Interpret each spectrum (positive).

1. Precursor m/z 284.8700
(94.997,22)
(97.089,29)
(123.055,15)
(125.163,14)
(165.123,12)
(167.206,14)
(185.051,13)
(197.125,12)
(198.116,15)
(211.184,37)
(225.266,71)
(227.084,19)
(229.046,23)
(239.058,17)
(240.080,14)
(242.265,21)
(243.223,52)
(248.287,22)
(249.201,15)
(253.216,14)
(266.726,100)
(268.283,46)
Likely inorganic or metal-containing ion. A better scan would help confirm this. Retention time: 5.7 min.

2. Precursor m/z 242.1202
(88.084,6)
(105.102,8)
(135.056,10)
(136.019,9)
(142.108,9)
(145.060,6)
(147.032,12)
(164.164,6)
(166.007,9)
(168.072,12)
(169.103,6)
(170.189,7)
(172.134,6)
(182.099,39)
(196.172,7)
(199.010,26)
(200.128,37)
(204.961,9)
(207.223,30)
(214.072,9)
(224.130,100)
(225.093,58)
Ion formula probably C12H20NO2S+. Some main peaks are unassigned, so the spectrum may be mixed. Retention time: 5.7 min.

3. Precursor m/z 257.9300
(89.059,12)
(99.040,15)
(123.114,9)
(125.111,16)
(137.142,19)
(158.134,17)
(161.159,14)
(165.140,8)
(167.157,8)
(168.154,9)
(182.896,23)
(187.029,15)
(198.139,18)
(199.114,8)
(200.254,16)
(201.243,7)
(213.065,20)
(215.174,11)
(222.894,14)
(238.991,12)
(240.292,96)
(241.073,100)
Precursor loses H2O + NH3 to 222.894. Retention time: 5.8 min.

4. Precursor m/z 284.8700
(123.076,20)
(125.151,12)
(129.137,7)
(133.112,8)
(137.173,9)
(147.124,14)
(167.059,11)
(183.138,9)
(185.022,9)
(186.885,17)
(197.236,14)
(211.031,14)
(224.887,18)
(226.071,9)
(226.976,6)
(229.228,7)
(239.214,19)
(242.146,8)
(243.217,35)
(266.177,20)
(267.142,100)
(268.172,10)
Likely inorganic or metal-containing ion. A better scan would help confirm this. Retention time: 5.8 min.

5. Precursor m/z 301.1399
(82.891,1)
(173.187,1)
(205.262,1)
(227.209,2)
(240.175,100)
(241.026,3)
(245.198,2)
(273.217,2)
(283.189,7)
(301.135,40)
The ion is C16H22NaO4+. This ion alone may not settle the call. Retention time: 5.9 min.

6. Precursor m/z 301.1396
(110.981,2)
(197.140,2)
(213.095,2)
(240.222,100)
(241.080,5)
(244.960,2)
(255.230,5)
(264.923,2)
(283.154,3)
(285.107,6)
Ion formula probably C16H22NaO4+. This ion alone may not settle the call. Retention time: 6.3 min.

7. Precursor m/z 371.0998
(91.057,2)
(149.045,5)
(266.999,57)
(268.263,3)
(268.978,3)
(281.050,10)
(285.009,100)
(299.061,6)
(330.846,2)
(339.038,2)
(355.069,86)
Likely siloxane background ion. A better scan would help confirm this. Retention time: 6.3 min.

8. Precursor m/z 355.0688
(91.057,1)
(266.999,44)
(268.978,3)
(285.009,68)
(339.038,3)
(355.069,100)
Likely siloxane background ion. Retention time: 6.4 min.

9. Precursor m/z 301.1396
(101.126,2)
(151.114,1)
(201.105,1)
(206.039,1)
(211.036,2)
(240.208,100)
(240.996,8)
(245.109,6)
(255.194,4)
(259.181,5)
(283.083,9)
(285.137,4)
The ion is C16H22NaO4+. This ion alone may not settle the call. Retention time: 6.5 min.

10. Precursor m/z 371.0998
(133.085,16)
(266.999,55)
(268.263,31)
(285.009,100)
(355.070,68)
Likely siloxane background ion. Retention time: 6.6 min.

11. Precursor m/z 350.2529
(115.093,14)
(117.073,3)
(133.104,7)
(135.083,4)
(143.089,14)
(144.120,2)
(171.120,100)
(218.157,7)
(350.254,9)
Formula candidates: C21H36NOS+ (score 0.59, explains 82%). If right, neutral C21H35NOS, [M+H]+. If C21H36NOS+: main product ions: 218.157 C11H24NOS+, 171.120 C10H19S+, 143.089 C8H15S+, 133.104 C7H17S+. Retention time: 6.7 min.

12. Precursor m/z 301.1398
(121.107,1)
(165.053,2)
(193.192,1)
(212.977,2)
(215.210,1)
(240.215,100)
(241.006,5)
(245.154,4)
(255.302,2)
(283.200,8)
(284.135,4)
The ion is C16H22NaO4+. This ion alone may not settle the call. Retention time: 6.8 min.

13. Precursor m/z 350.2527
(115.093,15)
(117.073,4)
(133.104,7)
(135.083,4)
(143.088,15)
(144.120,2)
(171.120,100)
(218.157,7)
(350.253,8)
Formula candidates: C21H36NOS+ (score 0.56, explains 82%). If right, neutral C21H35NOS, [M+H]+. If C21H36NOS+: peaks explained: 218.157 C11H24NOS+, 171.120 C10H19S+, 143.088 C8H15S+, 135.083 C6H15OS+, 133.104 C7H17S+. Retention time: 6.8 min.

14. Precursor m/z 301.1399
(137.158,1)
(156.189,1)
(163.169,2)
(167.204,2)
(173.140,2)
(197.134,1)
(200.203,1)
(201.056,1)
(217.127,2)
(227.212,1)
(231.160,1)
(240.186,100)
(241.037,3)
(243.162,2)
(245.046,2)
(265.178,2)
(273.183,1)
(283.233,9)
The ion is C16H22NaO4+. This ion alone may not settle the call. Retention time: 6.9 min.

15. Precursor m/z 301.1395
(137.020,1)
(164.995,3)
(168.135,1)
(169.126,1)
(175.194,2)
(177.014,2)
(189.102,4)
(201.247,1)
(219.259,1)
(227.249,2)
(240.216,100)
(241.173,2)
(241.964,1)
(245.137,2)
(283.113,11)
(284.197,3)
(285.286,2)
Ion formula probably C16H22NaO4+. This ion alone may not settle the call. Retention time: 7.1 min.

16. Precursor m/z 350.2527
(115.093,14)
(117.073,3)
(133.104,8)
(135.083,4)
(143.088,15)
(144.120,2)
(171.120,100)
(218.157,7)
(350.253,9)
Formula candidates: C21H36NOS+ (score 0.72, explains 82%). If right, neutral C21H35NOS, [M+H]+. If C21H36NOS+: assigned ions: 218.157 C11H24NOS+, 171.120 C10H19S+, 143.088 C8H15S+, 133.104 C7H17S+. Retention time: 7.1 min.

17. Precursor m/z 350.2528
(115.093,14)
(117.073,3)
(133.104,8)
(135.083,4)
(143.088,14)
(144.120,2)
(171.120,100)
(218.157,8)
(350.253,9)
Formula candidates: C21H36NOS+ (score 0.60, explains 82%). If right, neutral C21H35NOS, [M+H]+. If C21H36NOS+: peaks explained: 218.157 C11H24NOS+, 171.120 C10H19S+, 143.088 C8H15S+, 135.083 C6H15OS+, 133.104 C7H17S+. Retention time: 7.3 min.

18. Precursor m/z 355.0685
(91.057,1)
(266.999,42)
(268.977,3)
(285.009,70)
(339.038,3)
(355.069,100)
Likely siloxane background ion. Retention time: 7.4 min.

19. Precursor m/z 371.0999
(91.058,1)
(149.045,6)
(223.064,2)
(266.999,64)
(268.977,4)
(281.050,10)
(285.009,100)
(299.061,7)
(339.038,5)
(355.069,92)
Likely siloxane background ion. A better scan would help confirm this. Retention time: 7.4 min.

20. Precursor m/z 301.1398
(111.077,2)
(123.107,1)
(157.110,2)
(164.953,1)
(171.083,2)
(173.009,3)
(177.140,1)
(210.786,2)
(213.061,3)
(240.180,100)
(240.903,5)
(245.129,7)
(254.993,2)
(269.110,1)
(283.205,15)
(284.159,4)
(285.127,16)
The ion is C16H22NaO4+. This ion alone may not settle the call. Retention time: 7.4 min.

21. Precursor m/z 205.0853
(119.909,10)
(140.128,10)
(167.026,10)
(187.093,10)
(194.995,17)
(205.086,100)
Ion formula probably C12H13O3+. A better scan would help confirm this. Retention time: 7.5 min.

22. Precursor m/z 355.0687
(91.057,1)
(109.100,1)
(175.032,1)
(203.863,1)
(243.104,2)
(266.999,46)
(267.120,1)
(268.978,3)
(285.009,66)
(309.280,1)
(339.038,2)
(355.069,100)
Likely siloxane background ion. Retention time: 7.5 min.

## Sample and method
Acquired on: LTQ Velos ETD
Run type: blank
Method: LC-MS/MS lipidomics, positive mode
Data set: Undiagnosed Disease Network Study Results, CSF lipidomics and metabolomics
Tags: metabolomics, lipidomics, rare disease, cerebrospinal fluid, undiagnosed diseases
Repository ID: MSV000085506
